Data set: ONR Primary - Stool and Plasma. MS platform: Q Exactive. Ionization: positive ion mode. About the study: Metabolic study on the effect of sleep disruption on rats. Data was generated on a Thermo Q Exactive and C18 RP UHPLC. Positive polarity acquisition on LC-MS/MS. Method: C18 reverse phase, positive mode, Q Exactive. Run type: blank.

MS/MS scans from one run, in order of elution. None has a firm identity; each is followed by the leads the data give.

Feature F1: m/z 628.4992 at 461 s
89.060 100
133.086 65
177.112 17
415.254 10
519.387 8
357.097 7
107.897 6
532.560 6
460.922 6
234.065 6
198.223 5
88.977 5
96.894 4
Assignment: Fragment formulas: 415.254 C18H39O10+, 198.223 C13H28N+, 177.112 C8H17O4+, 133.086 C6H13O3+, 89.060 C4H9O2+. [M+NH4]+ of C32H66O10; a weak lead is CCCCCCCCCCCCCCOCCOCCOCCOCCOCCOCCOCCOCCOCCO or something close to it. (p = 0.64).
Ranked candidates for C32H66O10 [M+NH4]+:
CCCCCCCCCCCCCCOCCOCCOCCOCCOCCOCCOCCOCCOCCO (64%)
other (36%)

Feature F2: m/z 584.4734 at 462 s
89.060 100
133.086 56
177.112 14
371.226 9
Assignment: Fragment formulas: 177.112 C8H17O4+, 133.086 C6H13O3+, 89.060 C4H9O2+. [M+NH4]+ of C30H62O9; a weak lead is CCCCCCCCCCCCCCOCCOCCOCCOCCOCCOCCOCCOCCO or something close to it. (p = 0.60).
Ranked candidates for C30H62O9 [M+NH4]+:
CCCCCCCCCCCCCCOCCOCCOCCOCCOCCOCCOCCOCCO (60%)
other (40%)

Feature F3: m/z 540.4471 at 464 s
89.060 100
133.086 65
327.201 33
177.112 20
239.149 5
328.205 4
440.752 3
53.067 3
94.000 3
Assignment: Main product ions: 327.201 C14H31O8+, 239.149 C10H23O6+. [M+NH4]+ of C28H58O8; a weak lead is CCCCCCCCCCCCCCOCCOCCOCCOCCOCCOCCOCCO or something close to it. Class: Organooxygen compounds. (p = 0.60).
Ranked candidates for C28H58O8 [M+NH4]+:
CCCCCCCCCCCCCCOCCOCCOCCOCCOCCOCCOCCO (60%)
other (40%)

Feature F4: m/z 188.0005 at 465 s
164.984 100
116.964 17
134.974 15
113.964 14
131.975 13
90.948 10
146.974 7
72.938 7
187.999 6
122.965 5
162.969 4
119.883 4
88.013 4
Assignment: Likely inorganic or metal-containing ion. (p = 0.80)

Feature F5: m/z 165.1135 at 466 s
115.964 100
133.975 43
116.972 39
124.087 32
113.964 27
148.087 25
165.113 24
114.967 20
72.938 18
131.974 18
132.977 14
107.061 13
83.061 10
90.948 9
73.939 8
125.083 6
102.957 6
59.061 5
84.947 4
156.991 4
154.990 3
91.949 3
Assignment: Precursor loses NH3 to 148.087. Main product ions: 148.087 C8H10N3+, 125.083 C5H9N4+, 124.087 C6H10N3+, 107.061 C6H7N2+, 83.061 C4H7N2+, 59.061 C2H7N2+. Best ion formula, uncertain: C8H13N4+. Some main peaks are unassigned, so the spectrum may be mixed.

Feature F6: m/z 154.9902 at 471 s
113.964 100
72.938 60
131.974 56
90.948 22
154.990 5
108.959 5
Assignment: Likely inorganic or metal-containing ion. (p = 0.80)

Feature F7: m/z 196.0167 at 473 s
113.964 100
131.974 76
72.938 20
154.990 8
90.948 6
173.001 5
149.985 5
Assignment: Likely inorganic or metal-containing ion. (p = 0.80)

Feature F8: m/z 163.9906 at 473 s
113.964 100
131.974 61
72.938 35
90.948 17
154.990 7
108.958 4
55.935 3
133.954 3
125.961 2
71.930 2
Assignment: Likely inorganic or metal-containing ion. (p = 0.80)

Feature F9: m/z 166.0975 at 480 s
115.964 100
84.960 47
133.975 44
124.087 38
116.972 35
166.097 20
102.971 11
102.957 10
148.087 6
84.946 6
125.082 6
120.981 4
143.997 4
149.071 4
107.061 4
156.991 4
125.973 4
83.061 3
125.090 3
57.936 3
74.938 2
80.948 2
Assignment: Precursor loses C2H2O to 124.087. Best ion formula, uncertain: C8H12N3O+. A better scan would help confirm this. Some main peaks are unassigned, so the spectrum may be mixed.

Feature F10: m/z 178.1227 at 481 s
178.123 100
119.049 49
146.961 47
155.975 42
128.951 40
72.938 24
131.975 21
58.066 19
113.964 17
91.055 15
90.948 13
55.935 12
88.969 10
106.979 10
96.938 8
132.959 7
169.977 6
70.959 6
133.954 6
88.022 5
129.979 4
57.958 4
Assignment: Precursor loses C3H9N to 119.049. Assigned ions: 119.049 C8H7O+, 91.055 C7H7+, 58.066 C3H8N+. Composition C11H16NO+; not identified further. Some main peaks are unassigned, so the spectrum may be mixed.

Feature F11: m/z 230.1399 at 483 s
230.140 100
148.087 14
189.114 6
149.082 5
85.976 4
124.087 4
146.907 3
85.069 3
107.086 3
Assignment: Composition C12H16N5+; not identified further. A better scan would help confirm this. (p = 0.93)

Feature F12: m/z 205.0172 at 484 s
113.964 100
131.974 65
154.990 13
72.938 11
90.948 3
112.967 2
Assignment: Likely inorganic or metal-containing ion. (p = 0.80)

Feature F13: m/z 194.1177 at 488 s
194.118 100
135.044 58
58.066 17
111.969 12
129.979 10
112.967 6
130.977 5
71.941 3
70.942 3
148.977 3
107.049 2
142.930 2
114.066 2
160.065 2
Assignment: Precursor loses C3H9N to 135.044. Fragment formulas: 135.044 C8H7O2+, 107.049 C7H7O+, 58.066 C3H8N+. [M]+ of C11H16NO2; best candidate, uncertain: (4-carboxyphenyl)methyl-trimethylazanium, C[N+](C)(C)Cc1ccc(C(=O)O)cc1. (p = 0.52).
Ranked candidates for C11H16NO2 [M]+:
(4-carboxyphenyl)methyl-trimethylazanium, C[N+](C)(C)Cc1ccc(C(=O)O)cc1 (52%)
other (48%)

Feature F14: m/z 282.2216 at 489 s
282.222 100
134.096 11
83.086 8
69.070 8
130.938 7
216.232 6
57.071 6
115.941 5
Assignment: Fragments: 134.096 C9H12N+, 83.086 C6H11+, 69.070 C5H9+. C20H28N+; most likely C20H27N as [M+H]+. No structure assigned. (p = 0.85).
Ranked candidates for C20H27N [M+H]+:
DBDPA, CC(C)(C)c1ccc(Nc2ccc(C(C)(C)C)cc2)cc1 (14%)
N-(2-tert-butylcyclohexyl)naphthalen-1-amine, CC(C)(C)C1CCCCC1Nc1cccc2ccccc12 (3%)
other (83%)

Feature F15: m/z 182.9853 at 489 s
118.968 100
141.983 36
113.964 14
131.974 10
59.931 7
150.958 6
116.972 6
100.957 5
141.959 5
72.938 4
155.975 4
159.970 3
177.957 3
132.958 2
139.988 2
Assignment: Likely inorganic or metal-containing ion. (p = 0.80)

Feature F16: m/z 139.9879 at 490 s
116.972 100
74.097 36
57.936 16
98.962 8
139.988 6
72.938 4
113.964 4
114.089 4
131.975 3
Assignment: Likely inorganic or metal-containing ion. A better scan would help confirm this. (p = 0.78)

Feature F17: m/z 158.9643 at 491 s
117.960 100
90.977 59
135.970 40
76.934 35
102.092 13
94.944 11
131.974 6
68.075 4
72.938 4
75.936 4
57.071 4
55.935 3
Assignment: Likely inorganic or metal-containing ion. (p = 0.80)

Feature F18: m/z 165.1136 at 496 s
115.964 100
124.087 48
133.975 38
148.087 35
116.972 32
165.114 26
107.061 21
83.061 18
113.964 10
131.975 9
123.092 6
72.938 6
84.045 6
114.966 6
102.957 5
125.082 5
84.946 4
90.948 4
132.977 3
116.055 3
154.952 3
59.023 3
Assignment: Precursor loses NH3 to 148.087. Peaks explained: 148.087 C8H10N3+, 125.082 C5H9N4+, 124.087 C6H10N3+, 123.092 C7H11N2+, 107.061 C6H7N2+, 83.061 C4H7N2+. Best ion formula, uncertain: C8H13N4+. Some main peaks are unassigned, so the spectrum may be mixed.

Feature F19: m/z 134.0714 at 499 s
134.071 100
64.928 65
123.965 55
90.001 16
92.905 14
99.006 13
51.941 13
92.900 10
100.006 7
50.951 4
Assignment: Composition C7H8N3+; not identified further. A better scan would help confirm this. Some main peaks are unassigned, so the spectrum may be mixed.

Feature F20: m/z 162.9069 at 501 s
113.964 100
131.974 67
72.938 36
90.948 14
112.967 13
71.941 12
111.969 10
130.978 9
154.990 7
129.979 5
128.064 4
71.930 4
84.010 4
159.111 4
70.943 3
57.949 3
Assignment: Likely inorganic or metal-containing ion. (p = 0.80)

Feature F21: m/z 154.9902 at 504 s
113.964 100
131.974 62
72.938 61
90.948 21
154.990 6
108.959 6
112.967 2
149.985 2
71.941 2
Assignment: Likely inorganic or metal-containing ion. (p = 0.80)

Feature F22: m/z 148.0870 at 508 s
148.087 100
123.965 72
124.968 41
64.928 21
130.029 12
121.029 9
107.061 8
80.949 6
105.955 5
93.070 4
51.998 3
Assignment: Fragments: 107.061 C6H7N2+, 93.070 C7H9+. Best ion formula, uncertain: C8H10N3+. Some main peaks are unassigned, so the spectrum may be mixed.
